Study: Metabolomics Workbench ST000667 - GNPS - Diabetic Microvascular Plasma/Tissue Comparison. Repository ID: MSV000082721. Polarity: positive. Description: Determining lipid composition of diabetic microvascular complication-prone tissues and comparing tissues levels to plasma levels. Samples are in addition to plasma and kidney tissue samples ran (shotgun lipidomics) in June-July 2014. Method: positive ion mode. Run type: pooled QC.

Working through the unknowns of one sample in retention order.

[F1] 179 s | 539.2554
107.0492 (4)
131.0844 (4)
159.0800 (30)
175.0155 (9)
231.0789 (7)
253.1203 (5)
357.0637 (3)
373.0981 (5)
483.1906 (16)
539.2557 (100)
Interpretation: No confident formula. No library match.

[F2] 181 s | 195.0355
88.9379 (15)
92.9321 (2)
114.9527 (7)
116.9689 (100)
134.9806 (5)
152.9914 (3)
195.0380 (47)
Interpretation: Reads as inorganic or metal-containing ion. Estimated probability 0.80.

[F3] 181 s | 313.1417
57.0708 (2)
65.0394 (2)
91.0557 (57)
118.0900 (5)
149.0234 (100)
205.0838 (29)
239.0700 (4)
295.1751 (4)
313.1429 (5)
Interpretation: Likely Benzyl butyl phthalate, CCCCOC(=O)c1ccccc1C(=O)OCc1ccccc1 or a close isomer (C19H20O4, [M+H]+). This scan alone may not settle the call. Estimated probability 0.80.
Ranked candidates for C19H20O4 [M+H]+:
Benzyl butyl phthalate, CCCCOC(=O)c1ccccc1C(=O)OCc1ccccc1, p=0.80
none of these, p=0.20
Assigned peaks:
149.0234 C8H5O3+
313.1429 C19H21O4+ precursor

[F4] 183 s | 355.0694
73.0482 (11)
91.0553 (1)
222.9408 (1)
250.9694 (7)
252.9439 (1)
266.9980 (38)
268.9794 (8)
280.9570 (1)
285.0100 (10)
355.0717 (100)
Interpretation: Reads as siloxane background ion. Estimated probability 0.95.

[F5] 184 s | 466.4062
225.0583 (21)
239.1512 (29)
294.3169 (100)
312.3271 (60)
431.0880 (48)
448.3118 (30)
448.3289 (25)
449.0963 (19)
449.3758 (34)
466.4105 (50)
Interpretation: Ion formula probably C25H56NO6+. This scan alone may not settle the call.

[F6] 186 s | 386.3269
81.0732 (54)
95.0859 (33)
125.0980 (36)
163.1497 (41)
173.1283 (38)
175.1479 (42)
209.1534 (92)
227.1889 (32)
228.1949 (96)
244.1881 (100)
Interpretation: By mass alone: 95.0859 C7H11+. No confident formula. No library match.

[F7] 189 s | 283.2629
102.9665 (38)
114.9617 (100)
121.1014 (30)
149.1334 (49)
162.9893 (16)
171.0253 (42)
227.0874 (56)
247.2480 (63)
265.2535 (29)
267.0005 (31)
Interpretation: The ion is C18H35O2+. Much of the strong signal is not assigned to this ion.

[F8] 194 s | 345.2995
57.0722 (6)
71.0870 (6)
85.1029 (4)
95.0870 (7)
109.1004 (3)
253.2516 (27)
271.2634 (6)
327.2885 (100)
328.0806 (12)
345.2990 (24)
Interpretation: A weak lead: MG 17:0, C20H40O4, [M+H]+. Estimated probability 0.62.
Assigned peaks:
253.2516 C17H33O+ loss of C3H8O3
271.2634 C17H35O2+ loss of C3H6O2
327.2885 C20H39O3+ loss of H2O
345.2990 C20H41O4+ precursor

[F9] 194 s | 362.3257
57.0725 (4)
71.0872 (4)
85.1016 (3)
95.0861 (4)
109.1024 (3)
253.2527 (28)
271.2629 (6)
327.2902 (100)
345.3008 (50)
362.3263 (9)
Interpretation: Likely the lipid MG 17:0 (C20H40O4, [M+NH4]+). Estimated probability 0.83.
Assigned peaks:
253.2527 C17H33O+
271.2629 C17H35O2+ loss of C3H9NO2
327.2902 C20H39O3+ loss of H2O + NH3
345.3008 C20H41O4+ loss of NH3
362.3263 C20H44NO4+ precursor

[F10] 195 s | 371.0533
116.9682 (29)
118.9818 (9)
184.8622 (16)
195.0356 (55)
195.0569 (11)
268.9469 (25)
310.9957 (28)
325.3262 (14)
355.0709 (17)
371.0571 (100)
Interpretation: Reads as metal adduct ion. This scan alone may not settle the call. Estimated probability 0.75.

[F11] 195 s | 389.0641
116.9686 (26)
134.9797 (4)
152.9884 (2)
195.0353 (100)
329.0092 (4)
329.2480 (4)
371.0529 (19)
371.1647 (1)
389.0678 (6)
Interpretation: The ion at 195.0353 would be the monomer if this is a proton-bound dimer. No confident formula. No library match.

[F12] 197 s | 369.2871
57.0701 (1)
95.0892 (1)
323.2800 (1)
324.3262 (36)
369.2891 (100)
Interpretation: Ion formula probably C20H43NaO2P+. Another ion of the same compound would help confirm this.

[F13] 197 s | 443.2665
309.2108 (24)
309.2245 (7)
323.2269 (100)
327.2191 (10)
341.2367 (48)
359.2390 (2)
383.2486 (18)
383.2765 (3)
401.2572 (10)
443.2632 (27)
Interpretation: Neutral losses: C2H2O to 401.2572, C2H4O2 to 383.2486. No confident formula. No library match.

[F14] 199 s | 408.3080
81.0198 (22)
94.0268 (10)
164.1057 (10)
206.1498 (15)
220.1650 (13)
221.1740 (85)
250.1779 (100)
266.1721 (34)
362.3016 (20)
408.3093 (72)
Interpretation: Ion formula probably C24H42NO4+. This scan alone may not settle the call.

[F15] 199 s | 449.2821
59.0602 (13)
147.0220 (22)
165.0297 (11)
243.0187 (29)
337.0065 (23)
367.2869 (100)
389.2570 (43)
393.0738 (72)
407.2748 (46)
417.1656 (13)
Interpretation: Neutral losses: C2H2O to 407.2748. By mass alone: 59.0602 C2H7N2+. No confident formula. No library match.

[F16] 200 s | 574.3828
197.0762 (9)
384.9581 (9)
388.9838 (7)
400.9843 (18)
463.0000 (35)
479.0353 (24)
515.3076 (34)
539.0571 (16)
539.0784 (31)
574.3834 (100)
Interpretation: The ion is C28H58NNaO7P+.

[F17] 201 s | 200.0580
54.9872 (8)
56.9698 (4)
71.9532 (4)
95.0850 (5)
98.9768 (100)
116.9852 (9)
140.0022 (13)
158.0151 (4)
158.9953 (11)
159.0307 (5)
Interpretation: Reads as calcium adduct ion (CaC7H14NO3+). Estimated probability 0.80.

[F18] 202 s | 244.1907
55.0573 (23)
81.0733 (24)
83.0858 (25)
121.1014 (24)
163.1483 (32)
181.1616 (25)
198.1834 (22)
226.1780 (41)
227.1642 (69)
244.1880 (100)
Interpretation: Neutral losses: NH3 to 227.1642. By mass alone: 83.0858 C6H11+. No confident formula. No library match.

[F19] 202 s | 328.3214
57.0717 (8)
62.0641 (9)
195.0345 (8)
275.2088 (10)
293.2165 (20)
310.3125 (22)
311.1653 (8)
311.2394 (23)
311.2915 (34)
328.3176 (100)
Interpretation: Neutral losses: H2O to 310.3125. No confident formula. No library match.

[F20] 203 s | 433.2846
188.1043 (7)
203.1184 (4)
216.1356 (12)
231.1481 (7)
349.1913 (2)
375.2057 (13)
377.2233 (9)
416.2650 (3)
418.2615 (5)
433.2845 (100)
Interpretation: Ion formula probably C28H37N2O2+. This scan alone may not settle the call.

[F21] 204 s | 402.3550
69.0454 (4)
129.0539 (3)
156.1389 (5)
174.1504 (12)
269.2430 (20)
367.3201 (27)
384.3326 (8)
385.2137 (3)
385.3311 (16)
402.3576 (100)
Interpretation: Neutral losses: NH3 to 385.3311, H2O + NH3 to 367.3201. By mass alone: 174.1504 C9H20NO2+, 156.1389 C9H18NO+, 69.0454 C3H5N2+. No confident formula. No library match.

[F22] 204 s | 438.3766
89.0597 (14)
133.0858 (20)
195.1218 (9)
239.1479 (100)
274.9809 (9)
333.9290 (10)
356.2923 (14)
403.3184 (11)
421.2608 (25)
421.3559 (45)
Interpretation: Ion formula probably C23H52NO6+. This scan alone may not settle the call.

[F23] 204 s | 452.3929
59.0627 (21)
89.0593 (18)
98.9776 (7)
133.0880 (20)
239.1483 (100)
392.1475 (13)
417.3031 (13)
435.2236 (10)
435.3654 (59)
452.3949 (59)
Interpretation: Ion formula probably C24H54NO6+. The call may need more than this one scan. Estimated probability 0.68.
Assigned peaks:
239.1483 C10H23O6+
452.3949 C24H54NO6+ precursor

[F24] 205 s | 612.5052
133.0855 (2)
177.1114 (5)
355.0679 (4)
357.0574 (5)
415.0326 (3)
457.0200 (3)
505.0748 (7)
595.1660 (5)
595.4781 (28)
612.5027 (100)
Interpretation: Likely formula C32H66O9 ([M+NH4]+, ion C32H70NO9+). This scan alone may not settle the call. Estimated probability 0.71.
Ranked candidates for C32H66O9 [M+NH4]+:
CCCCCCCCCCCCCCCCOCCOCCOCCOCCOCCOCCOCCOCCO, p=0.25
none of these, p=0.75
Assigned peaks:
595.4781 C32H67O9+ loss of NH3
612.5027 C32H70NO9+ precursor

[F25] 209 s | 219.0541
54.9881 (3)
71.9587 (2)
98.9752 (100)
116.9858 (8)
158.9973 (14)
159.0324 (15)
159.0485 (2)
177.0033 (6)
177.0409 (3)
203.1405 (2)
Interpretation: Reads as metal adduct ion. Estimated probability 0.60.

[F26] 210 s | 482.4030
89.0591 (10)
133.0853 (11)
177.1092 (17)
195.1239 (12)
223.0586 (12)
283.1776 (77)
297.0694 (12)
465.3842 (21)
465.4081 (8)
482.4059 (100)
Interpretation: Likely formula C25H52O7 ([M+NH4]+, ion C25H56NO7+). This scan alone may not settle the call. Estimated probability 0.89.
Ranked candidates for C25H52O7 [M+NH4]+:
CCCCCCCCCCCCCOCCOCCOCCOCCOCCOCCO, p=0.21
CCCCCCCCCCCC(C)OCCOCCOCCOCCOCCOCCO (in silico), p=0.07
none of these, p=0.72
Assigned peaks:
195.1239 C8H19O5+
283.1776 C12H27O7+
482.4059 C25H56NO7+ precursor

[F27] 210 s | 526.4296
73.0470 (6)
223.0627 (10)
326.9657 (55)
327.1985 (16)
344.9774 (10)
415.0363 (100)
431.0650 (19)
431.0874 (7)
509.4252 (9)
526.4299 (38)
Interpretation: The ion is C27H60NO8+. This scan alone may not settle the call. Much of the strong signal is not assigned to this ion.

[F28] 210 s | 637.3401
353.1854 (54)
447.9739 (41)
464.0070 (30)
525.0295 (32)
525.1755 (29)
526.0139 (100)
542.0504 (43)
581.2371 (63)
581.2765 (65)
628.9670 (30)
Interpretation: No confident formula. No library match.

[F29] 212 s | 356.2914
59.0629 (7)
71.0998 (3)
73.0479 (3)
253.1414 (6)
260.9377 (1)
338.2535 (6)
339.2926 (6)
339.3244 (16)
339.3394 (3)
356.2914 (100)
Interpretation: The ion is C22H39NNaO+. Another ion of the same compound would help confirm this.

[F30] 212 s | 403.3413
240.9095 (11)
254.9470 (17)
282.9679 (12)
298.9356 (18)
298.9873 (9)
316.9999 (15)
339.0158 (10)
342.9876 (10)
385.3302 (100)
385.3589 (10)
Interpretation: Likely formula C23H46O5 ([M+H]+, ion C23H47O5+). This scan alone may not settle the call. Estimated probability 0.87.
Ranked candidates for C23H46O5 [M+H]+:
[3-hydroxy-2,2-bis(hydroxymethyl)propyl] octadecanoate, CCCCCCCCCCCCCCCCCC(=O)OCC(CO)(CO)CO, p=0.18
CC(CCC(C(=O)OCC(CO)(CO)CO)C(C)CC(C)(C)C)CC(C)(C)C, p=0.05
none of these, p=0.77
Assigned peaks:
385.3302 C23H45O4+ loss of H2O
